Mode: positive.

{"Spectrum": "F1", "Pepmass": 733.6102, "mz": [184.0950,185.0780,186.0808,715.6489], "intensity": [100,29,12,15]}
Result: Tentative composition C41H84N2O6P+. The selected precursor is its M+2 isotope peak. It comes off at 20.2 min.

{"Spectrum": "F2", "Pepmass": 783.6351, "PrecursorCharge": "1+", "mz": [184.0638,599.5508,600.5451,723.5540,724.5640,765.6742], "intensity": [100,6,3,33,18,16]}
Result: Precursor loses C3H9N to 724.5640. Probably SM 40:3;O2, C45H87N2O6P, as [M+H]+. A better scan would help confirm this. Estimated probability 0.78. It comes off at 20.5 min.

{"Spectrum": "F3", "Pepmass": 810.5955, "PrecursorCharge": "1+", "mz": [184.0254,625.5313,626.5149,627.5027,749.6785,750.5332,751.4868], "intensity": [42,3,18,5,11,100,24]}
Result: Tentative composition C46H85NO8P+. A better scan would help confirm this. Some main peaks are unassigned, so the spectrum may be mixed. It comes off at 20.7 min.

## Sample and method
MS platform: LTQ Velos ETD
Sample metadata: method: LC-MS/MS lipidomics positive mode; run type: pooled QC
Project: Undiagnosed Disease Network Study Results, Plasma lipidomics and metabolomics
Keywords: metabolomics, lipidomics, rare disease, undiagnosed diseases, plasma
